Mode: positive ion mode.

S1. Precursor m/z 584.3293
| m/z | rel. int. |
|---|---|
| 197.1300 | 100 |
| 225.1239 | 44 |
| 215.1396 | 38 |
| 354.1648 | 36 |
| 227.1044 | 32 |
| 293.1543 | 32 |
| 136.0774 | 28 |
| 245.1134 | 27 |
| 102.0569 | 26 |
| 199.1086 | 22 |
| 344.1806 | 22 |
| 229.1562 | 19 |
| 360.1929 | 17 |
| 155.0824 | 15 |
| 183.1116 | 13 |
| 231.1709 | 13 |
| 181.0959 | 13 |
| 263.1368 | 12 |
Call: Small ions: 136.0774 C8H10NO+. Possible markers: 136.0774 (tyrosine immonium). Retention time: 361 s.

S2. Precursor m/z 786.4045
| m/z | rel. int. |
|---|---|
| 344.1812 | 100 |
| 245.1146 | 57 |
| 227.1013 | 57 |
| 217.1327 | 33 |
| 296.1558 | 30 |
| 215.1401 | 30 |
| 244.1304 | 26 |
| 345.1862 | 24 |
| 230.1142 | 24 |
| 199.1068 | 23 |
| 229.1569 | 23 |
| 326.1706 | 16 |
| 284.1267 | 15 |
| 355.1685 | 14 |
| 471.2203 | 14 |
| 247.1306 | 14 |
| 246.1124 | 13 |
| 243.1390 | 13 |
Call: Likely formula C38H55N7O11 ([M+H]+, ion C38H56N7O11+). A better scan would help confirm this. Retention time: 361 s.
Fragment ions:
  296.1558 = C23H20+•
  243.1390 = C16H19O2+
  230.1142 = C9H16N3O4+
  229.1569 = C11H21N2O3+
  215.1401 = C10H19N2O3+
  199.1068 = C7H13N5O2+•

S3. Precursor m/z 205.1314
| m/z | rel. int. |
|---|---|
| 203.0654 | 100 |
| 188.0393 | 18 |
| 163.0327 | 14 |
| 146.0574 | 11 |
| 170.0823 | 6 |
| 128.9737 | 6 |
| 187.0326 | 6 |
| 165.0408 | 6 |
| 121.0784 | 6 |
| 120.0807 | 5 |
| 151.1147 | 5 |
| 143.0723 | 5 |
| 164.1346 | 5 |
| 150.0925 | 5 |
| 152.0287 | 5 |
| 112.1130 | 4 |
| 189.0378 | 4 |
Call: Ion formula probably C10H18N2NaO+. Another ion of the same compound would help confirm this. Some main peaks are unassigned, so the spectrum may be mixed. Retention time: 364 s.

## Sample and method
Organism or sample type: Staphylococcus aureus
MS platform: maXis
Study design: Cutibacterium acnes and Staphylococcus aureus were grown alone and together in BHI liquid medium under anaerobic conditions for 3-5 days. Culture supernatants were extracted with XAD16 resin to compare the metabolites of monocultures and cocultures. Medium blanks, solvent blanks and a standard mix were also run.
Sample: material: culture supernatant XAD16 extract; strain: JE2; treatment: monoculture; method: C18 reversed phase, ESI positive, maXis Q-TOF; setting: anaerobic culture; medium: BHI liquid medium
Project: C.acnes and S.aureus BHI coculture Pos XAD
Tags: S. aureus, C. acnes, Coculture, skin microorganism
